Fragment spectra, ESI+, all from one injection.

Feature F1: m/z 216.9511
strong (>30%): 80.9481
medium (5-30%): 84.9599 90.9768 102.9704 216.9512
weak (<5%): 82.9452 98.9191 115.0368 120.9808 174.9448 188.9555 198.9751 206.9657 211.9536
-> Reads as inorganic or metal-containing ion. RT 0.3 min.

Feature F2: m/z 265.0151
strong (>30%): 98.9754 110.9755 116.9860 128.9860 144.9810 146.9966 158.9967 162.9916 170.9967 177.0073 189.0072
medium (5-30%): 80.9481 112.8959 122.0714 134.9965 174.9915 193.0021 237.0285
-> Likely calcium adduct ion: CaC12H10O3Na+. RT 0.3 min.

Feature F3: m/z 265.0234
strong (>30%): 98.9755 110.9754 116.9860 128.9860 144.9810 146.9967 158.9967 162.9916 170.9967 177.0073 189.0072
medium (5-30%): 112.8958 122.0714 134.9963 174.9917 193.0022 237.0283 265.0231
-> Likely calcium adduct ion: CaC7H13O8+. RT 0.3 min.

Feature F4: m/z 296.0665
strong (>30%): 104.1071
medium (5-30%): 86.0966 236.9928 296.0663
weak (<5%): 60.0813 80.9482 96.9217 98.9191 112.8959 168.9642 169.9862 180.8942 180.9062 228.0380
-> Precursor loses C3H9N to 236.9928. Fragments: 236.9928 C5H11KO6P+, 104.1071 C5H14NO+. Likely Glycero-3-phosphocholine, C[N+](C)(C)CCOP(=O)([O-])OCC(O)CO (C8H20NO6P, [M+K]+). RT 0.3 min.
Candidates for C8H20NO6P [M+K]+, with the chance of each: Glycero-3-phosphocholine, C[N+](C)(C)CCOP(=O)([O-])OCC(O)CO: 78%; not listed: 22%

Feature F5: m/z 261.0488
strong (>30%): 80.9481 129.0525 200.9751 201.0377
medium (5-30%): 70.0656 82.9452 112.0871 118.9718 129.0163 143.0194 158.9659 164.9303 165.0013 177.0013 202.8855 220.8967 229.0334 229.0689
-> Low-mass fragments fit 112.0871 C5H10N3+, 70.0656 C4H8N+. RT 0.3 min.

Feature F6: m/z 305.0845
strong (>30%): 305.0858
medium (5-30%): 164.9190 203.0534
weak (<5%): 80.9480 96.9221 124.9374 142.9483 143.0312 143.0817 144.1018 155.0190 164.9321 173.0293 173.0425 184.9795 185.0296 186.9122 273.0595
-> Precursor loses CH4O to 273.0595. Tentative composition C10H18NaO9+. A better scan would help confirm this. RT 0.3 min.

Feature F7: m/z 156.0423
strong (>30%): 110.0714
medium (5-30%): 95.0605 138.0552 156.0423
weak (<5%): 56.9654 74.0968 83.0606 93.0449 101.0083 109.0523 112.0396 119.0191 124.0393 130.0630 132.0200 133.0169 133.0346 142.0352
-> Not annotated. RT 0.3 min.

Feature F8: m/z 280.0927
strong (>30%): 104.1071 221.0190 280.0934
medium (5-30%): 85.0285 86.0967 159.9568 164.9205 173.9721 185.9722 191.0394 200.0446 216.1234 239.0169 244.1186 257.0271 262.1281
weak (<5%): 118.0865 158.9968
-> Precursor loses C3H9N to 221.0190. Peaks explained: 221.0190 C5H11NaO6P+, 104.1071 C5H14NO+. Likely Glycero-3-phosphocholine, C[N+](C)(C)CCOP(=O)([O-])OCC(O)CO (C8H20NO6P, [M+Na]+). RT 0.3 min.
Candidates for C8H20NO6P [M+Na]+, with the chance of each: Glycero-3-phosphocholine, C[N+](C)(C)CCOP(=O)([O-])OCC(O)CO: 89%; not listed: 11%

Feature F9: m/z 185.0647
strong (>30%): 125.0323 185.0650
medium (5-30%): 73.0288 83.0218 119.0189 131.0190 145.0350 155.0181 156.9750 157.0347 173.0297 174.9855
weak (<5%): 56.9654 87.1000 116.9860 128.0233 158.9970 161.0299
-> Precursor loses C2H4 to 157.0347. Ion formula C4H10N4NaO3+; adduct and structure open. A better scan would help confirm this. RT 0.3 min.

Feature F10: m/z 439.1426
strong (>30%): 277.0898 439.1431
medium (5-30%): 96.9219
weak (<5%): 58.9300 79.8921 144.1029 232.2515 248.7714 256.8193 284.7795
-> Precursor loses C6H10O5 to 277.0898. Tentative composition C15H28NaO13+. RT 0.3 min.
Candidates for C15H28O13 [M+Na]+, with the chance of each: OCC(O)COC1OC(CO)C(OC2OC(CO)C(O)C(O)C2O)C(O)C1O: 15%; not listed: 85%

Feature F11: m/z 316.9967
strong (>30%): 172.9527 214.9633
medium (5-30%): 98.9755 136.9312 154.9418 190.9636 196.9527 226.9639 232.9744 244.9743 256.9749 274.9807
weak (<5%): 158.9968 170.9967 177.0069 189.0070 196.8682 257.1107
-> Reads as inorganic or metal-containing ion. RT 0.4 min.

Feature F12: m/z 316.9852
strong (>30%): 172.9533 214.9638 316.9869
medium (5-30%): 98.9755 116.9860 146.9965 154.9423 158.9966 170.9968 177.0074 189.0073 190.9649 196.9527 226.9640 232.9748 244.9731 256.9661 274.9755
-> Reads as inorganic or metal-containing ion. RT 0.4 min.

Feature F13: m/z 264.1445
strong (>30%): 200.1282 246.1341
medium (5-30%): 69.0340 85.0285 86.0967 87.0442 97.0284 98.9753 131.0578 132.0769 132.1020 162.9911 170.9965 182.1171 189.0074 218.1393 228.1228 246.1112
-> Precursor loses H2O to 246.1341, 2 H2O to 228.1228, CH2O2 to 218.1393, CH2O2 + H2O to 200.1282. Likely formula C11H21NO6 ([M+H]+, ion C11H22NO6+). Class: Carboxylic acids and derivatives. A better scan would help confirm this. RT 0.4 min.
Candidates for C11H21NO6 [M+H]+, with the chance of each: CC(C)CC(NCC(=O)C(O)C(O)CO)C(=O)O: 21%; not listed: 79%

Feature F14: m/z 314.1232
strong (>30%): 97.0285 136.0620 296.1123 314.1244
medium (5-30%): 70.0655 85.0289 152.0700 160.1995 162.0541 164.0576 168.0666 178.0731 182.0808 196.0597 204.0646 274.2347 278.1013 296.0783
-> Precursor loses H2O to 296.1123, 2 H2O to 278.1013. Tentative composition C14H20NO7+. The call may need more than this one scan. RT 0.4 min.

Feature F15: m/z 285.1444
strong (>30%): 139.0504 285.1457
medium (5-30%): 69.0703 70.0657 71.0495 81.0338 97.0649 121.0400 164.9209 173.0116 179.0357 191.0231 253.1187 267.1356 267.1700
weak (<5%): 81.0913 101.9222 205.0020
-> Precursor loses CH4O to 253.1187. Likely Palythene, CC=CNC1=C(OC)C(=NCC(=O)O)CC(O)(CO)C1 (C13H20N2O5, [M+H]+). A better scan would help confirm this. RT 0.5 min.
Candidates for C13H20N2O5 [M+H]+, with the chance of each: Palythene, CC=CNC1=C(OC)C(=NCC(=O)O)CC(O)(CO)C1: 85%; not listed: 15%

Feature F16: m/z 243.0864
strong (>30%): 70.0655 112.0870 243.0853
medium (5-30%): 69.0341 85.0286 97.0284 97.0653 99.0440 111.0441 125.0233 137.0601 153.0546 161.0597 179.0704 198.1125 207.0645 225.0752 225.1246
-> Precursor loses H2O to 225.0752, CH2O2 + H2O to 179.0704, C5H8O4 to 111.0441, C6H10O4 to 97.0284. Low-mass fragments fit 137.0601 C8H9O2+, 125.0233 C6H5O3+, 112.0870 C5H10N3+, 111.0441 C6H7O2+, 70.0655 C4H8N+. RT 0.5 min.

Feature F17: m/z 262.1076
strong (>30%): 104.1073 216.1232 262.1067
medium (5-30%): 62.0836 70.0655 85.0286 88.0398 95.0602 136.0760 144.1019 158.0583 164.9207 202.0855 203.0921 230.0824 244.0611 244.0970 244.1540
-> Precursor loses H2O to 244.0970, CH4O to 230.0824, C2H4O2 to 202.0855. Tentative composition C14H16NO4+. A better scan would help confirm this. RT 0.5 min.

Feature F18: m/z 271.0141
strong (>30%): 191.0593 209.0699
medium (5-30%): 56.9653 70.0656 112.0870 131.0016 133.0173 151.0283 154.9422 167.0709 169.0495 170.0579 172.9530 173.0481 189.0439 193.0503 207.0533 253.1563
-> Low-mass fragments fit 70.0656 C4H8N+. RT 0.6 min.

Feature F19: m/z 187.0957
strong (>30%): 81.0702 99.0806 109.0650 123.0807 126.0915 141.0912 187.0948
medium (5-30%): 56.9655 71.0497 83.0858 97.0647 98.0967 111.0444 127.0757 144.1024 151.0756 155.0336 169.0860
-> Precursor loses H2O to 169.0860, CH2O2 to 141.0912, C2H4O2 to 127.0757, CH2O2 + H2O to 123.0807. Low-mass fragments fit 141.0912 C8H13O2+, 126.0915 C7H12NO+, 123.0807 C8H11O+, 109.0650 C7H9O+, 81.0702 C6H9+. RT 0.6 min.

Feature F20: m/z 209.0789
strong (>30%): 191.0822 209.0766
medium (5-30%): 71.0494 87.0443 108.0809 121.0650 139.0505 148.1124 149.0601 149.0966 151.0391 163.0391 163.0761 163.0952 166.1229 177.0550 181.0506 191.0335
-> Low-mass fragments fit 139.0505 C6H7N2O2+, 87.0443 C4H7O2+, 71.0494 C4H7O+. RT 0.6 min.

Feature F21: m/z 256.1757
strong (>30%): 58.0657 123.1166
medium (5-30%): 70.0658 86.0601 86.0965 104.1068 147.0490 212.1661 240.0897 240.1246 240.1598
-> Tentative composition C10H26NO6+. This ion alone may not settle the call. RT 0.6 min.

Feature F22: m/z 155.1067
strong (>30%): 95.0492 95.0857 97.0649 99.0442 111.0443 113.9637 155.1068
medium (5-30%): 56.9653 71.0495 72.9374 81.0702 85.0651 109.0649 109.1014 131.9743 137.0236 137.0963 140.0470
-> Precursor loses H2O to 137.0963, C2H6O to 109.0649, C4H8 to 99.0442, C2H4O2 to 95.0857. Fragment formulas: 111.0443 C6H7O2+, 109.0649 C7H9O+, 99.0442 C5H7O2+, 97.0649 C6H9O+, 95.0857 C7H11+, 95.0492 C6H7O+. Likely formula C9H14O2 ([M+H]+, ion C9H15O2+). RT 0.7 min.

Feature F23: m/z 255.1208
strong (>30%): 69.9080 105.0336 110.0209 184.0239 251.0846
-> Tentative composition C11H20NaO5+. A better scan would help confirm this. Much of the strong signal is not assigned to this ion. RT 0.8 min.

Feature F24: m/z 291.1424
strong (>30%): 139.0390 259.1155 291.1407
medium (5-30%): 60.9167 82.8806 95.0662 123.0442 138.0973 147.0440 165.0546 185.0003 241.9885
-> Precursor loses CH4O to 259.1155. Low-mass fragments fit 123.0442 C7H7O2+. RT 0.9 min.

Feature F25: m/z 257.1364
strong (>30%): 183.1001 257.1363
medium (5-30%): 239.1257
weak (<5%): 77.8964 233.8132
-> Precursor loses H2O to 239.1257. Main product ions: 239.1257 C11H20NaO4+, 183.1001 C8H16NaO3+. Tentative composition C11H22NaO5+. RT 1.2 min.
Candidates for C11H22O5 [M+Na]+, with the chance of each: Xylarioic acid B, CCC(C)C(O)C(C)(O)C(O)C(C)C(=O)O: 26%; Methyl 3,7,9-trihydroxydecanoate, COC(=O)CC(O)CCCC(O)CC(C)O: 8%; not listed: 66%

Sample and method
Source: Homo sapiens
Instrument: Q Exactive
Run details: method: C18 reverse phase, positive ESI, Q Exactive; clinical group: Staphylococcus aureus device infection; extract: ethanol-water (1:1); treatment: bacteriophage therapy with antibiotics; material: skin swab; time: day 7
Project: Bacteriophage
Keywords: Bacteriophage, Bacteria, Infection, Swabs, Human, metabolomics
